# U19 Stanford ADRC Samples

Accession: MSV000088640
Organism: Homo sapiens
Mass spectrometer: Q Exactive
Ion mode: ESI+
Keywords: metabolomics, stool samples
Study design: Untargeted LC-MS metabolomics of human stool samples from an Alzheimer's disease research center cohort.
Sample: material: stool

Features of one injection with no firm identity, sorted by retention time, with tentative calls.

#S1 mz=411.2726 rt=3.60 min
large [above 30% of base peak]: 411.2721 [C21H40NaO6+ precursor] | medium [10-30%]: 351.2507 [C19H36NaO4+ (loss of C2H4O2)] | small [below 10%]: 352.2551 305.1495 287.1389 240.1237 223.1328 [C13H19O3+] 202.1444 189.1279 [C13H17O+] 187.1126 [C13H15O+] 183.1382 [C11H19O2+] 180.1022 153.0913 [C9H13O2+] 149.0966 [C10H13O+] 143.1071 [C8H15O2+] 137.0964 [C9H13O+] 135.0808 [C9H11O+] 133.1015 [C10H13+] 127.1120 [C8H15O+] 127.0756 [C7H11O2+] 125.0964 [C8H13O+] 121.1015 [C9H13+] 121.0652 [C8H9O+] 109.1013 [C8H13+] 109.0650 [C7H9O+] 107.0857 [C8H11+] 105.0701 [C8H9+] 99.0442 [C5H7O2+] 97.0649 [C6H9O+] 95.0856 [C7H11+] 93.0699 [C7H9+] 85.0648 [C5H9O+] 83.0857 [C6H11+] 81.0701 [C6H9+] 69.0701 [C5H9+] 59.0496 [C3H7O+]
Annotation: Ion C21H40NaO6+, likely [M+Na]+ of C21H40O6; structure open. This scan alone may not settle the call. Confidence 0.78.

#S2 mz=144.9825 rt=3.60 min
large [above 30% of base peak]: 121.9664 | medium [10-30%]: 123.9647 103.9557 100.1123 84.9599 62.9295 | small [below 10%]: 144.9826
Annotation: Likely inorganic or metal-containing ion. Confidence 0.80.

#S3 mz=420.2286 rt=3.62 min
large [above 30% of base peak]: 295.1444 [C18H19N2O2+] | medium [10-30%]: 387.2014 296.1477 245.1388 231.1230 227.1281 213.1128 175.0971 83.0858 [C6H11+] | small [below 10%]: 420.2296 [C25H30N3O3+ precursor] 275.2006 217.1075 199.0969 189.1125 171.1015 [C9H15O3+] 167.0706 [C9H11O3+] 157.0862 [C8H13O3+] 143.0707 [C7H11O3+] 139.0757 [C8H11O2+] 126.0917 [C7H12NO+] 125.0966 [C8H13O+] 111.0807 [C7H11O+] 109.1015 [C8H13+] 107.0856 [C8H11+] 97.1013 [C7H13+] 95.0857 [C7H11+] 81.0702 [C6H9+] 69.0702 [C5H9+] 55.0548 [C4H7+]
Annotation: Best ion formula, uncertain: C25H30N3O3+. This scan alone may not settle the call. Confidence 0.69.

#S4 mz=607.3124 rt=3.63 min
large [above 30% of base peak]: 317.1494 [C17H21N2O4+] 180.1022 [C10H14NO2+] | medium [10-30%]: 303.1708 [C17H23N2O3+] | small [below 10%]: 347.1607 [C18H23N2O5+] 315.1346 [C17H19N2O4+] 301.1547 [C17H21N2O3+] 181.1059 124.0761 [C7H10NO+]
Annotation: Ion C33H43N4O7+, likely [M+H]+ of C33H42N4O7; structure open. Likely class: Tetrapyrroles and derivatives. Confidence 0.85.

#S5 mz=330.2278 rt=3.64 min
large [above 30% of base peak]: 295.1907 [C17H27O4+ (loss of H2O + NH3)] 209.1176 | medium [10-30%]: 296.1942 277.1804 [C17H25O3+ (loss of 2 H2O + NH3)] 210.1210 169.0862 [C9H13O3+] 149.0600 [C9H9O2+] 144.1386 127.1120 [C8H15O+] 121.1014 [C9H13+] | small [below 10%]: 313.1647 295.2262 277.2160 267.1593 [C15H23O4+ (loss of C2H9NO)] 259.1694 [C17H23O2+ (loss of H9NO3)] 197.1178 [C11H17O3+] 191.1072 181.1224 [C11H17O2+] 163.1118 [C11H15O+] 155.1071 [C9H15O2+] 148.0735 135.1171 [C10H15+] 125.0600 [C7H9O2+] 123.0806 [C8H11O+] 121.0649 [C8H9O+] 119.0858 [C9H11+] 111.0806 [C7H11O+] 109.1013 [C8H13+] 107.0858 [C8H11+] 95.0856 [C7H11+] 93.0699 [C7H9+] 81.0700 [C6H9+] 71.0494 [C4H7O+]
Annotation: Ion formula C17H32NO5+; adduct and structure open. Confidence 0.96.

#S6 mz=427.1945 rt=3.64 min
large [above 30% of base peak]: 427.1942 [C19H32NaO9+ precursor] | medium [10-30%]: 273.2212 136.0761 | small [below 10%]: 410.3069 375.2169 267.1212 [C12H20NaO5+] 257.1649 255.2111 239.0889 [C10H16NaO5+] 217.1068 [C10H17O5+] 211.0947 [C9H16NaO4+] 189.1123 [C9H17O4+] 183.0634 [C7H12NaO4+] 161.1326 [C12H17+] 147.1172 [C11H15+] 145.1015 [C11H13+] 138.0916 135.0808 [C9H11O+] 133.1014 [C10H13+] 127.1121 [C8H15O+] 127.0753 [C7H11O2+] 125.0963 [C8H13O+] 123.0807 [C8H11O+] 121.1013 [C9H13+] 119.0857 [C9H11+] 109.0651 [C7H9O+] 99.0441 [C5H7O2+] 97.0649 [C6H9O+] 95.0856 [C7H11+] 95.0493 [C6H7O+] 93.0702 [C7H9+] 83.0494 [C5H7O+] 81.0701 [C6H9+] 71.0494 [C4H7O+] 59.0496 [C3H7O+] 55.0547 [C4H7+]
Annotation: Best ion formula, uncertain: C19H32NaO9+. This scan alone may not settle the call. Confidence 0.70.

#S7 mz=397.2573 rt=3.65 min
large [above 30% of base peak]: 397.2554 [C20H38NaO6+ precursor] 125.0964 [C8H13O+] 95.0856 [C7H11+] | medium [10-30%]: 345.2068 191.1069 [C12H15O2+] 173.1329 [C13H17+] 161.1327 [C12H17+] 161.0968 [C11H13O+] 151.1123 [C10H15O+] 149.1324 [C11H17+] 149.0968 [C10H13O+] 147.1176 [C11H15+] 145.1016 [C11H13+] 143.1067 [C8H15O2+] 141.1276 [C9H17O+] 141.0918 [C8H13O2+] 135.1171 [C10H15+] 135.0807 [C9H11O+] 133.1016 [C10H13+] 127.1120 [C8H15O+] 123.1171 [C9H15+] 123.0807 [C8H11O+] 121.1014 [C9H13+] 119.0857 [C9H11+] 111.0808 [C7H11O+] 109.1013 [C8H13+] 109.0650 [C7H9O+] 107.0856 [C8H11+] 105.0704 [C8H9+] 99.0442 [C5H7O2+] 89.0600 [C4H9O2+] 85.0649 [C5H9O+] 83.0858 [C6H11+] 83.0493 [C5H7O+] 81.0701 [C6H9+] 71.0496 [C4H7O+]
Annotation: Best ion formula, uncertain: C20H38NaO6+. Another ion of the same compound would help confirm this. Confidence 0.55.

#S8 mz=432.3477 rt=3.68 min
large [above 30% of base peak]: 415.3405 414.3369 [C27H44NO2+ (loss of H2O)] | medium [10-30%]: 112.0758 [C6H10NO+] | small [below 10%]: 432.3468 [C27H46NO3+ precursor] 273.2214 [C19H29O+] 170.1177 [C9H16NO2+] 161.1324 [C12H17+] 125.0963 [C8H13O+] 123.0806 [C8H11O+] 107.0857 [C8H11+] 99.0441 [C5H7O2+] 95.0857 [C7H11+] 84.0809 [C5H10N+]
Annotation: Tentatively CC1CNC2C(C)C3C(CC4C5CCC6CC(O)CCC6(C)C5CCC43C)OC2(O)C1 or a related isomer (C27H45NO3, [M+H]+). Likely class: Steroids and steroid derivatives. Confidence 0.51.
Ranked candidates for C27H45NO3 [M+H]+: CC1CNC2C(C)C3C(CC4C5CCC6CC(O)CCC6(C)C5CCC43C)OC2(O)C1: 35%; CC1CNC2(CC1O)OC1CC3C4CCC5CC(O)CCC5(C)C4CCC3(C)C1C2C: 6%; Peimine, CC1CCC2N(C1)CC1C3CC4C(CC(O)C5CC(O)CCC54C)C3CCC1C2(C)O: 3%; none of these: 56%

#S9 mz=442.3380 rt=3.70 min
large [above 30% of base peak]: 59.0497 [C3H7O+] | medium [10-30%]: 175.1332 [C9H19O3+] 117.0912 [C6H13O2+] | small [below 10%]: 57.0340 [C3H5O+]
Annotation: [M+NH4]+ of C21H44O8, probably PPG (7), CC(O)COC(C)COC(C)COC(C)COC(C)COC(C)COC(C)CO. Likely class: Organooxygen compounds. Confidence 0.86.
Ranked candidates for C21H44O8 [M+NH4]+: PPG (7), CC(O)COC(C)COC(C)COC(C)COC(C)COC(C)COC(C)CO: 86%; CC(O)COCC(C)OCC(C)OCC(C)OCC(C)OCC(C)OCC(C)O: 3%; none of these: 11%

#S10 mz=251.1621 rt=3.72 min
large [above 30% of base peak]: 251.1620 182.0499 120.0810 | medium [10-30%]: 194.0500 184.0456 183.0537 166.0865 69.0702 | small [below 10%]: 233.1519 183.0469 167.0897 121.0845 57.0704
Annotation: By mass alone: 69.0702 C5H9+.

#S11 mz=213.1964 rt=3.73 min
large [above 30% of base peak]: 213.1965 [C12H25N2O+ precursor] 95.0857 [C7H11+] 73.0400 [C2H5N2O+] | medium [10-30%]: 195.1384 161.1324 149.1327 [C11H17+ (loss of CH8N2O)] 137.0964 109.1014 [C8H13+] 97.1013 [C7H13+] 97.0650 [C6H9O+] 93.0700 [C7H9+] 88.0757 [C4H10NO+] 83.0858 [C6H11+] 81.0701 [C6H9+] 69.0703 [C5H9+] 61.0401 55.0547 [C4H7+] | small [below 10%]: 179.1433 177.1277 170.1907 [C11H24N+ (loss of HNCO)] 137.1329 [C10H17+ (loss of C2H8N2O)] 136.1206 135.1171 [C10H15+ (loss of C2H10N2O)] 133.1013 126.0373 123.0805 121.1014 [C9H13+ (loss of C3H12N2O)] 119.0859 109.0650 [C7H9O+] 107.0858 [C8H11+] 100.0757 [C5H10NO+] 91.8914 85.0649 [C5H9O+] 71.0495 [C4H7O+] 67.0547 [C5H7+] 57.0704 [C4H9+]
Annotation: Ion C12H25N2O+, likely [M+H]+ of C12H24N2O; structure open. Confidence 0.78.
Ranked candidates for C12H24N2O [M+H]+: C=CCCCCCCCCCNC(N)=O (in silico): 20%; none of these: 80%

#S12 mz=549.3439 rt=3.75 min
large [above 30% of base peak]: 300.1835 [C18H24N2O2+•] 299.1754 [C18H23N2O2+] 89.0598 | medium [10-30%]: 549.3419 [C32H45N4O4+ precursor] 301.1872 133.0861 | small [below 10%]: 425.2675 424.2592 [C25H34N3O3+] 241.1702 [C16H21N2+] 227.1542 [C15H19N2+] 201.9285 177.1122 121.1013 [C9H13+] 102.0677 97.0650 [C6H9O+] 95.0854 [C7H11+] 87.0443 [C4H7O2+] 85.0650 [C5H9O+] 83.0858 [C6H11+] 73.0287 [C3H5O2+]
Annotation: Ion C32H45N4O4+, likely [M+H]+ of C32H44N4O4; structure open. Likely class: Tetrapyrroles and derivatives. This scan alone may not settle the call. Confidence 0.84.

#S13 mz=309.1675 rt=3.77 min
large [above 30% of base peak]: 309.1674 [C15H26NaO5+ precursor] 225.0912 147.0444 [C9H7O2+] | medium [10-30%]: 143.1069 [C8H15O2+] 131.0496 [C9H7O+] 123.0808 [C8H11O+] 99.0441 [C5H7O2+] | small [below 10%]: 291.1954 227.1643 [C13H23O3+ (loss of C2H3NaO2)] 226.0947 209.1539 [C13H21O2+] 205.1228 [C13H17O2+] 173.1326 [C13H17+] 163.1116 [C11H15O+] 151.1122 [C10H15O+] 149.0963 [C10H13O+] 148.0477 145.1017 [C11H13+] 137.0965 [C9H13O+] 135.0809 [C9H11O+] 133.1014 [C10H13+] 127.1121 [C8H15O+] 127.0757 [C7H11O2+] 125.0963 [C8H13O+] 125.0599 [C7H9O2+] 121.1014 [C9H13+] 121.0649 [C8H9O+] 109.1014 [C8H13+] 109.0651 [C7H9O+] 107.0858 [C8H11+] 99.0805 [C6H11O+] 95.0856 [C7H11+] 93.0700 [C7H9+] 85.0650 [C5H9O+] 81.0701 [C6H9+] 71.0494 [C4H7O+]
Annotation: Ion C15H26NaO5+, likely [M+Na]+ of C15H26O5; structure open. This scan alone may not settle the call. Confidence 0.75.

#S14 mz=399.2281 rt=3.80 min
large [above 30% of base peak]: 293.1862 [C16H25N2O3+] 168.1022 [C9H14NO2+] 107.0493 [C7H7O+] | medium [10-30%]: 275.1756 [C16H23N2O2+] 274.1439 [C16H20NO3+] 169.1055 150.0916 [C9H12NO+] 108.0809 [C7H10N+] | small [below 10%]: 294.1897 126.0916 [C7H12NO+]
Annotation: Ion C23H31N2O4+, likely [M+H]+ of C23H30N2O4; structure open. Confidence 0.85.

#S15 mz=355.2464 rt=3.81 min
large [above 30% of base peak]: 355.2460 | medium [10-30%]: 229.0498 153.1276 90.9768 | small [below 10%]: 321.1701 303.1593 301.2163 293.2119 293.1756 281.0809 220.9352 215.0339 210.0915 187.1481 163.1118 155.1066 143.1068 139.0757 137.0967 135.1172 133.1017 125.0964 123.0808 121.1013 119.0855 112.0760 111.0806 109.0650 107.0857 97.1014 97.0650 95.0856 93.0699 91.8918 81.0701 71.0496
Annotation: By mass alone: 163.1118 C11H15O+, 155.1066 C9H15O2+, 153.1276 C10H17O+, 143.1068 C8H15O2+, 137.0967 C9H13O+, 135.1172 C10H15+, 133.1017 C10H13+, 125.0964 C8H13O+, 123.0808 C8H11O+, 121.1013 C9H13+, 119.0855 C9H11+, 112.0760 C6H10NO+, 111.0806 C7H11O+, 109.0650 C7H9O+, 107.0857 C8H11+, 97.1014 C7H13+, 97.0650 C6H9O+, 95.0856 C7H11+, 93.0699 C7H9+, 81.0701 C6H9+, 71.0496 C4H7O+.

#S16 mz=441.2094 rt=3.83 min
large [above 30% of base peak]: 441.2097 [C20H34NaO9+ precursor] 59.0496 [C3H7O+] | medium [10-30%]: 197.0791 [C8H14NaO4+] 153.0913 [C9H13O2+] 115.0758 [C6H11O2+] 114.0918 109.1014 [C8H13+] 107.0856 [C8H11+] 95.0858 [C7H11+] 93.0702 [C7H9+] 81.0703 [C6H9+] | small [below 10%]: 267.1214 [C12H20NaO5+] 213.1131 [C11H17O4+] 211.0947 [C9H16NaO4+] 209.1185 [C12H17O3+] 175.1124 [C12H15O+] 165.0916 [C10H13O2+] 161.1325 [C12H17+] 159.1169 [C12H15+] 159.0813 [C11H11O+] 153.0554 [C8H9O3+] 149.0966 [C10H13O+] 147.1172 [C11H15+] 141.1279 [C9H17O+] 137.0602 [C8H9O2+] 133.1017 [C10H13+] 127.1122 [C8H15O+] 125.0964 [C8H13O+] 125.0602 [C7H9O2+] 119.0858 [C9H11+] 99.0443 [C5H7O2+] 97.0651 [C6H9O+] 91.8923 85.0652 [C5H9O+] 83.0859 [C6H11+] 57.0704 [C4H9+]
Annotation: Ion C20H34NaO9+, likely [M+Na]+ of C20H34O9; structure open. This scan alone may not settle the call. Confidence 0.90.
